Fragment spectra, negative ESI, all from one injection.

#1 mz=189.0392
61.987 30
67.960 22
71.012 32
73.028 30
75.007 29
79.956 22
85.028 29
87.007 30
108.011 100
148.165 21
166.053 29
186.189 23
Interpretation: Tentative composition C7H9O6-. This scan alone may not settle the call. Much of the strong signal is not assigned to this ion. RT = 292 s Collision energy 35.

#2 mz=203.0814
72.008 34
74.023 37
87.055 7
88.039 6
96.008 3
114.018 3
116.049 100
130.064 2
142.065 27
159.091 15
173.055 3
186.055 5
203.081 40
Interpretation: Tentative composition C11H11N2O2-. This spectrum alone may not be enough to confirm it. RT = 299 s Collision energy 35.

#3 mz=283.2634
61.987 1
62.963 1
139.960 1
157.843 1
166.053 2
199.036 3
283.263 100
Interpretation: Tentative composition C18H35O2-. RT = 311 s Collision energy 35.

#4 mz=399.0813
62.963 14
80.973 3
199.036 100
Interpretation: The ion at 199.036 would be the monomer if this is a proton-bound dimer. RT = 305 s Collision energy 35.

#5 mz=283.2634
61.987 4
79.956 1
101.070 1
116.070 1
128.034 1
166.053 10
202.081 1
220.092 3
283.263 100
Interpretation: Tentative composition C18H35O2-. RT = 286 s Collision energy 35.

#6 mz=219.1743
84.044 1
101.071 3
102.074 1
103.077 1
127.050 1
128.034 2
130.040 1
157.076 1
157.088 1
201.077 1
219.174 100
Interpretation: Tentative composition C15H23O-. This scan alone may not settle the call. RT = 280 s Collision energy 35.

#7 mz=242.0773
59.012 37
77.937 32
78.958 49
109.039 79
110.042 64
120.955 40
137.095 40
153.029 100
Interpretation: Composition C9H12N3O5-; not identified further. This scan alone may not settle the call. RT = 315 s Collision energy 35.

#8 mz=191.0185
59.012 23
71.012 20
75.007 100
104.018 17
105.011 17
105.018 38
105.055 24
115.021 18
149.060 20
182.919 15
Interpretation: Tentative composition C6H7O7-. This scan alone may not settle the call. Much of the strong signal is not assigned to this ion. RT = 308 s Collision energy 35.

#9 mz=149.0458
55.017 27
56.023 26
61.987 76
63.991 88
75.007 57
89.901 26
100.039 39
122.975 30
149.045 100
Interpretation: Tentative composition C5H9O5-. This scan alone may not settle the call. Much of the strong signal is not assigned to this ion. RT = 289 s Collision energy 35.

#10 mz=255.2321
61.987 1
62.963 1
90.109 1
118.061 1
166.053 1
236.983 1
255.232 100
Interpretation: Composition C16H31O2-; not identified further. RT = 302 s Collision energy 35.

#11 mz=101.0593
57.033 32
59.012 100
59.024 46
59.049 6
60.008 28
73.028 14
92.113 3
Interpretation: Mass differences fit C2H4 to 73.028, C3H6 to 59.012. RT = 302 s Collision energy 35.

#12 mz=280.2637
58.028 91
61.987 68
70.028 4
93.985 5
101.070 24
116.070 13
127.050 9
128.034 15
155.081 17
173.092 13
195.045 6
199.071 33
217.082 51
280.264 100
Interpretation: Tentative composition C18H34NO-. This scan alone may not settle the call. Much of the strong signal is not assigned to this ion. RT = 289 s Collision energy 35.

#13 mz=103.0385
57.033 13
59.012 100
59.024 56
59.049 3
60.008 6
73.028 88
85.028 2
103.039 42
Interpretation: Mass differences fit CH2O to 73.028, CH2O2 to 57.033. RT = 276 s Collision energy 35.

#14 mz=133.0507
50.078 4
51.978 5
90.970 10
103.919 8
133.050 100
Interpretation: Tentative composition C5H9O4-. RT = 305 s Collision energy 35.

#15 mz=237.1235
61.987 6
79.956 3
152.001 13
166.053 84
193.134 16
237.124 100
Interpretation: Tentative composition C12H17N2O3-. This scan alone may not settle the call. RT = 292 s Collision energy 35.

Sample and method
Sample origin: Mus musculus
MS platform: Thermo Q Exactive Orbitrap
Health: diabetic pregnancy (hyperglycemic)
Treatment: 13C-glucose infusion of dam for 3 hours
Time: embryonic day 12
Material: fetal heart
Genotype: Akita diabetic dam
Project: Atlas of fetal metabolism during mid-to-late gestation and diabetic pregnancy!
